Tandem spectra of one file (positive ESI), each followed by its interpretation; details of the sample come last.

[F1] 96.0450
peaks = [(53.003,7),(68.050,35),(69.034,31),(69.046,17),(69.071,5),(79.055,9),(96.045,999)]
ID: Tentative composition C5H6NO+. Observed at 13.9 min.
Peak formulas, by exact mass: 53.003 C3HO+ (loss of C2H5N); 68.050 C4H6N+ (loss of CO); 69.034 C4H5O+ (loss of HCN); 96.045 precursor

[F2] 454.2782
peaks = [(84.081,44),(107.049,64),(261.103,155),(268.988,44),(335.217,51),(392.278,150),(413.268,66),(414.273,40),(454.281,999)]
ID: Composition C22H41NNaO7+; not identified further. This scan alone may not settle the call. Observed at 13.9 min.

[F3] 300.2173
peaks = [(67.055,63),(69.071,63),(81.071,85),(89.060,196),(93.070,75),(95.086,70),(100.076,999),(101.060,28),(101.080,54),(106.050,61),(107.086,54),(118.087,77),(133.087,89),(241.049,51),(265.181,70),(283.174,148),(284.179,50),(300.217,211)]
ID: Tentatively the lipid FA 13:1 amide of serine (C16H29NO4, [M+H]+). Observed at 13.9 min.
Peak formulas, by exact mass: 67.055 C5H7+; 69.071 C5H9+; 81.071 C6H9+; 93.070 C7H9+; 95.086 C7H11+; 100.076 C5H10NO+; 106.050 C3H8NO3+; 107.086 C8H11+; 118.087 C5H12NO2+; 265.181 C16H25O3+ (loss of H2O + NH3); 300.217 precursor

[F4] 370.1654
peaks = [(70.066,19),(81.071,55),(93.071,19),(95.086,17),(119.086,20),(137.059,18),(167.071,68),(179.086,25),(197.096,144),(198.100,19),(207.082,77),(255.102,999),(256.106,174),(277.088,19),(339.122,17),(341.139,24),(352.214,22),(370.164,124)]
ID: Tentative composition C21H24NO5+. Observed at 13.9 min.
Peak formulas, by exact mass: 81.071 C6H9+; 167.071 C9H11O3+; 197.096 C14H13O+; 207.082 C15H11O+; 255.102 C16H15O3+; 370.164 precursor

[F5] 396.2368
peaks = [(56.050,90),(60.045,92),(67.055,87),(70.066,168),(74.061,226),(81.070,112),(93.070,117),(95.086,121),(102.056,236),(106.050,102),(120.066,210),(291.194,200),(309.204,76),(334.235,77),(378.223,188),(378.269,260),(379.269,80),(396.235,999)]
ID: By mass alone: 120.066 C4H10NO3+, 106.050 C3H8NO3+, 102.056 C4H8NO2+, 95.086 C7H11+, 93.070 C7H9+, 81.070 C6H9+, 74.061 C3H8NO+, 67.055 C5H7+, 60.045 C2H6NO+, 56.050 C3H6N+. Observed at 13.9 min.

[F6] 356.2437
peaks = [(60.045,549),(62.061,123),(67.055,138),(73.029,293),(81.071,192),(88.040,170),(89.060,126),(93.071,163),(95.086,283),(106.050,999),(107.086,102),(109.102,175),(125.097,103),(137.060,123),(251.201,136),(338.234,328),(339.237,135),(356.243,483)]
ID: Likely formula C19H33NO5 ([M+H]+, ion C19H34NO5+). Class: Carboxylic acids and derivatives. Observed at 13.9 min.
Peak formulas, by exact mass: 60.045 C2H6NO+; 62.061 C2H8NO+; 67.055 C5H7+; 73.029 C3H5O2+; 81.071 C6H9+; 88.040 C3H6NO2+; 93.071 C7H9+; 95.086 C7H11+; 106.050 C3H8NO3+; 107.086 C8H11+; 109.102 C8H13+; 125.097 C8H13O+; 137.060 C8H9O2+; 251.201 C16H27O2+; 338.234 C19H32NO4+ (loss of H2O); 356.243 precursor

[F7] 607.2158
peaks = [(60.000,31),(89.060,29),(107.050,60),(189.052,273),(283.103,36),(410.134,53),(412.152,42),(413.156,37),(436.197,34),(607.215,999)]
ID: Tentative composition C31H36NaO11+. This scan alone may not settle the call. Observed at 13.9 min.

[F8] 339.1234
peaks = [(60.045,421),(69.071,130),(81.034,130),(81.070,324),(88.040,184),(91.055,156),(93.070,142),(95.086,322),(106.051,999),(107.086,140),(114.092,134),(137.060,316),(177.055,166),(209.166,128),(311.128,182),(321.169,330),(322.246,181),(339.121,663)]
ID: Composition C20H19O5+; not identified further. This ion alone may not settle the call. Observed at 13.9 min.

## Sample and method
Species: Cyrtopodium glutiniferum
Acquired on: Q Exactive Plus
Preparation in this study: Orchid extracts analysed on a Q Exactive Plus mass spectrometer.
Dataset: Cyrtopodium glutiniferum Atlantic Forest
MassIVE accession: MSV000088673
